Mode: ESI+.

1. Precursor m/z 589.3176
227.1272: 100 C12H19O4+;
401.2143: 72 C20H33O8+;
383.2035: 47 C20H31O7+;
213.1108: 45 C11H17O4+;
189.1125: 45 C9H17O4+;
171.1012: 33 C9H15O3+;
397.2210: 32 C21H33O7+;
125.0947: 30 C8H13O+;
571.3080: 27 C29H47O11+;
415.2313: 25 C21H35O8+
Interpretation: Ion formula probably C29H49O12+. It comes off at 338 s.

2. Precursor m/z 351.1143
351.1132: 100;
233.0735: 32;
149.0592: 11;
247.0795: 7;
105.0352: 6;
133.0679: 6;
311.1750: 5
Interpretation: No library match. Tentative formulas, best first: C15H19N4O4S+, score 0.10. It comes off at 379 s.

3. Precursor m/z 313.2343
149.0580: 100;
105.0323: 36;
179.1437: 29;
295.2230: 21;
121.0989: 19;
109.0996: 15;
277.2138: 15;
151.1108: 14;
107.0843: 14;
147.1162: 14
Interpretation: C18H33O4+; most likely C18H32O4 as [M+H]+. No structure assigned. It comes off at 355 s.

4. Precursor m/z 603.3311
227.1261: 100 C12H19O4+;
397.2185: 62 C21H33O7+;
415.2289: 59 C21H35O8+;
189.1107: 47 C9H17O4+;
125.0946: 33 C8H13O+;
171.1003: 32 C9H15O3+;
153.0901: 22 C9H13O2+;
585.3195: 18;
416.2319: 17;
567.3116: 15 C30H47O10+
Interpretation: Ion formula probably C30H51O12+. Another ion of the same compound would help confirm this. It comes off at 349 s.

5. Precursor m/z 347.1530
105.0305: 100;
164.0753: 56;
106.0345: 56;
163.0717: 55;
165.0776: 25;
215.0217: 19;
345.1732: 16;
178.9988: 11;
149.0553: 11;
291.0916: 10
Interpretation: Ion formula probably C19H23O6+. This spectrum alone may not be enough to confirm it. Some main peaks are unassigned, so the spectrum may be mixed. It comes off at 393 s.

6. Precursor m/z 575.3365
189.1109: 100 C9H17O4+;
227.1264: 99 C12H19O4+;
125.0942: 78;
387.2339: 68 C20H35O7+;
171.1000: 59 C9H15O3+;
245.1377: 57 C12H21O5+;
369.2240: 45 C20H33O6+;
261.1063: 44;
337.1027: 35;
557.3288: 27 C29H49O10+
Interpretation: Ion formula probably C29H51O11+. It comes off at 345 s.

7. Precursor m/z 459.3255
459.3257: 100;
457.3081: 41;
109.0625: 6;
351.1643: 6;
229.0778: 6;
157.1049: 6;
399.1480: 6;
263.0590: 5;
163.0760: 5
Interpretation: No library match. Tentative formulas, best first: C24H47N2O4S+, score 0.14. It comes off at 344 s.

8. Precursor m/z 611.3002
611.2995: 100 precursor;
423.1969: 22 C20H32NaO8+;
437.2116: 11 C21H34NaO8+;
211.0932: 5 C9H16NaO4+;
424.2006: 4;
609.3149: 3;
227.1293: 3 C12H19O4+;
609.2915: 3;
438.2198: 3;
197.0771: 2 C8H14NaO4+
Interpretation: Ion formula probably C29H48NaO12+. It comes off at 337 s.

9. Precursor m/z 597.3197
597.3191: 100 precursor;
409.2167: 20 C20H34NaO7+;
595.3369: 16;
437.2104: 10 C21H34NaO8+;
227.1253: 8 C10H20NaO4+;
211.0942: 5 C9H16NaO4+;
125.0941: 5 C6H14NaO+;
410.2210: 4;
387.2354: 3;
594.3201: 3
Interpretation: Ion formula probably C29H50NaO11+. It comes off at 343 s.

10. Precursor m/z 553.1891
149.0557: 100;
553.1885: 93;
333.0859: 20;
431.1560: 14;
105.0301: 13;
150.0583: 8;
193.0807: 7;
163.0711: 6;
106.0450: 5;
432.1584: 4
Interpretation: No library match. Tentative formulas, best first: C25H34ClN4O6S+, score 0.10. It comes off at 406 s.

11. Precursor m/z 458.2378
149.0590: 100 C9H9O2+;
163.0751: 45 C10H11O2+;
105.0310: 17;
253.1442: 13 C14H21O4+;
227.1284: 12 C12H19O4+;
125.0957: 12 C8H13O+;
261.1331: 9 C12H21O6+;
133.0993: 9;
233.0773: 9;
273.1672: 8 C14H25O5+
Interpretation: C22H36NO9+; most likely C22H32O9 as [M+NH4]+. No structure assigned. Another ion of the same compound would help confirm this. It comes off at 322 s.

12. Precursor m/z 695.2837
695.2847: 100 precursor;
635.2648: 42 C30H44NaO13+;
253.1599: 18 C18H21O+;
575.2423: 15 C28H40NaO11+;
636.2675: 15;
515.2257: 9 C26H36NaO9+;
576.2438: 6;
254.1623: 5;
455.2054: 5;
383.2023: 4 C18H32NaO7+
Interpretation: Ion formula probably C32H48NaO15+. It comes off at 329 s.

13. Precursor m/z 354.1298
105.0304: 100 C5H6NaO+;
163.0705: 52;
106.0336: 10;
303.0625: 9;
200.0391: 5;
199.0437: 5
Interpretation: Ion formula probably C18H21NNaO5+. Another ion of the same compound would help confirm this. It comes off at 406 s.

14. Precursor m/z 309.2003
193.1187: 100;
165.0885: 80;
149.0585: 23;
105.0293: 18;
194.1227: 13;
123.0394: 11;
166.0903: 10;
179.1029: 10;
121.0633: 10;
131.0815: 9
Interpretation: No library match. Tentative formulas, best first: C13H29N2O6+, score 0.17. It comes off at 385 s.

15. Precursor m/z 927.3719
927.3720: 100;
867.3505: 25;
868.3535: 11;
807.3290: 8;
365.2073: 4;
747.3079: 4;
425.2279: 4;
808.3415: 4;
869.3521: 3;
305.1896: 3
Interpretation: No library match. No confident formula. Precursor loses C2H4O2 to 867.3505, C6H12O6 to 747.3079. It comes off at 351 s.

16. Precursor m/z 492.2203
149.0589: 100 C9H9O2+;
233.0774: 29;
381.0934: 27;
163.0733: 14;
149.0225: 13 C8H5O3+;
105.0328: 10 C7H5O+;
277.0658: 9;
150.0621: 9;
193.0848: 5 C11H13O3+;
489.2867: 4
Interpretation: C25H34NO9+; most likely C25H30O9 as [M+NH4]+. No structure assigned. Another ion of the same compound would help confirm this. It comes off at 341 s.

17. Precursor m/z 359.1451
121.0275: 100 C7H5O2+;
105.0322: 93 C7H5O+;
179.0680: 88;
163.0740: 79 C10H11O2+;
149.0593: 31 C9H9O2+;
164.0771: 17;
106.0356: 11;
122.0296: 8;
201.1464: 7;
180.0740: 6
Interpretation: C20H23O6+; most likely C20H22O6 as [M+H]+. No structure assigned. Class: Benzene and substituted derivatives. A better scan would help confirm this. It comes off at 357 s.

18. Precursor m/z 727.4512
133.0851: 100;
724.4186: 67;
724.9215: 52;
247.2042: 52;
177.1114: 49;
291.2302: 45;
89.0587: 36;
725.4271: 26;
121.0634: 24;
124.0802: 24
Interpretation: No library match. No confident formula. By mass alone: 89.0587 C4H9O2+. Commonly read as 89.0587 (polyethylene glycol unit), though other structures fit. It comes off at 414 s.

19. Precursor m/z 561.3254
227.1274: 100 C12H19O4+;
125.0950: 87 C8H13O+;
189.1118: 77 C9H17O4+;
559.3196: 58;
213.1109: 57 C11H17O4+;
373.2234: 56 C19H33O7+;
245.1382: 53 C12H21O5+;
157.0848: 50 C8H13O3+;
355.2083: 48 C19H31O6+;
401.2160: 48 C20H33O8+
Interpretation: Ion formula probably C28H49O11+. It comes off at 331 s.

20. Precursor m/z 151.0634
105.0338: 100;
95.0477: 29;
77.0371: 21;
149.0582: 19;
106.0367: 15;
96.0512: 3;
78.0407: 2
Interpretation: C6H7N4O+; most likely C6H6N4O as [M+H]+. No structure assigned. A better scan would help confirm this. It comes off at 360 s.

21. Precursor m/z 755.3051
755.3063: 100 precursor;
695.2839: 47 C32H48NaO15+;
635.2646: 20;
696.2896: 16;
575.2451: 12 C28H40NaO11+;
253.1592: 11;
636.2667: 6;
515.2275: 6;
313.1793: 6;
455.2013: 5 C24H32NaO7+
Interpretation: Ion formula probably C34H52NaO17+. It comes off at 328 s.

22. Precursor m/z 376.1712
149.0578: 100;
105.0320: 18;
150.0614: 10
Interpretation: Composition C20H26NO6+; not identified further. A better scan would help confirm this. Some main peaks are unassigned, so the spectrum may be mixed. It comes off at 363 s.

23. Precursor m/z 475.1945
149.0593: 100 C9H9O2+;
163.0746: 57 C10H11O2+;
105.0322: 26 C7H5O+;
149.0226: 21 C8H5O3+;
161.0363: 14;
355.1649: 14;
415.1811: 13;
164.0769: 13;
150.0640: 12;
361.1256: 11 C19H21O7+
Interpretation: C25H31O9+; most likely C25H30O9 as [M+H]+. No structure assigned. Another ion of the same compound would help confirm this. It comes off at 342 s.

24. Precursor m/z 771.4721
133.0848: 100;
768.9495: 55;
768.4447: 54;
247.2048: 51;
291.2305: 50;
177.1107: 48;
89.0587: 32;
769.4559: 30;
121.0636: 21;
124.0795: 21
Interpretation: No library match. No confident formula. By mass alone: 89.0587 C4H9O2+. Commonly read as 89.0587 (polyethylene glycol unit), though other structures fit. It comes off at 413 s.

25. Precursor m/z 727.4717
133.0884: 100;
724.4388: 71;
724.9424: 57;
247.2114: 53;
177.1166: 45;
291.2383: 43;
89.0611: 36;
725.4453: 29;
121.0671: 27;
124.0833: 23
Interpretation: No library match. No confident formula. By mass alone: 89.0611 C4H9O2+. Commonly read as 89.0611 (polyethylene glycol unit), though other structures fit. It comes off at 415 s.

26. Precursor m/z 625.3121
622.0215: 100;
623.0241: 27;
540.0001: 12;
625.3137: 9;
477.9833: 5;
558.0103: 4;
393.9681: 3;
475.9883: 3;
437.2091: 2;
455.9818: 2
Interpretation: Ion formula probably C30H50NaO12+. A better scan would help confirm this. Some main peaks are unassigned, so the spectrum may be mixed. It comes off at 351 s.

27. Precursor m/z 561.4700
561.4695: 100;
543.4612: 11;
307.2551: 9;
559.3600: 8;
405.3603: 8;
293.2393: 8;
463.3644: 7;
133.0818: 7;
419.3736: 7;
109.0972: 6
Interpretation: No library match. No confident formula. Precursor loses H2O to 543.4612. It comes off at 410 s.

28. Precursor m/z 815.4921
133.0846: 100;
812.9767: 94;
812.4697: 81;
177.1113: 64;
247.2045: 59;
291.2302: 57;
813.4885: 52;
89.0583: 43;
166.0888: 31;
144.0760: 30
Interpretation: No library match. No confident formula. By mass alone: 89.0583 C4H9O2+. Commonly read as 89.0583 (polyethylene glycol unit), though other structures fit. It comes off at 414 s.

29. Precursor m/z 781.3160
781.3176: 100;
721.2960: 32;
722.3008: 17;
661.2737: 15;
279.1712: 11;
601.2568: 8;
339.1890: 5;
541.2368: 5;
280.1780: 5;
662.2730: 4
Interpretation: C36H54NaO17+; most likely C36H54O17 as [M+Na]+. No structure assigned. It comes off at 342 s.

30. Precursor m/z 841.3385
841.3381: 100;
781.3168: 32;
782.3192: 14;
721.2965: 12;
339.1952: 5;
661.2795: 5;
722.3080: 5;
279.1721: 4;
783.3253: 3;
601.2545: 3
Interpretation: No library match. No confident formula. Precursor loses C2H4O2 to 781.3168, C6H12O6 to 661.2795. It comes off at 340 s.

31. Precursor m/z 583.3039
583.3049: 100 precursor;
337.1039: 20;
581.3062: 16;
395.2014: 14 C19H32NaO7+;
227.1274: 11;
409.2141: 10;
423.1960: 7 C20H32NaO8+;
269.1343: 7;
125.0962: 6 C8H13O+;
267.1533: 5
Interpretation: Ion formula probably C28H48NaO11+. A better scan would help confirm this. It comes off at 332 s.

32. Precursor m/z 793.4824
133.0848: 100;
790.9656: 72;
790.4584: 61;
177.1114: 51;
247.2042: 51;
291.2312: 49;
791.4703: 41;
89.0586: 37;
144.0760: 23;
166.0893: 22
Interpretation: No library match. No confident formula. By mass alone: 89.0586 C4H9O2+. Commonly read as 89.0586 (polyethylene glycol unit), though other structures fit. It comes off at 414 s.

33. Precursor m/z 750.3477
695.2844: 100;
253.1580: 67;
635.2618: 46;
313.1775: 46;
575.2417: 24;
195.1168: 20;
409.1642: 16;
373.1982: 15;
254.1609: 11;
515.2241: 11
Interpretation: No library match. Tentative formulas, best first: C39H53NNaO12+, score 0.09. It comes off at 332 s.

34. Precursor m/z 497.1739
497.1741: 100 precursor;
381.0919: 21 C19H18NaO7+;
233.0774: 21 C11H14NaO4+;
277.0657: 16 C12H14NaO6+;
129.0519: 5 C4H10NaO3+;
382.0948: 5;
375.1400: 4 C18H24NaO7+;
234.0811: 3;
261.1093: 3 C13H18NaO4+;
278.0701: 2
Interpretation: C25H30NaO9+; most likely C25H30O9 as [M+Na]+. No structure assigned. A better scan would help confirm this. It comes off at 341 s.

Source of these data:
Organism: Homo sapiens
Acquired on: maXis
Preparation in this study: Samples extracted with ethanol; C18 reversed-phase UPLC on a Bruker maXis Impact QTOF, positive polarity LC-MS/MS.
Method: C18 RP-UPLC maXis Impact positive mode
Material: skin swab
Clinical group: healthy late preterm infant
Repository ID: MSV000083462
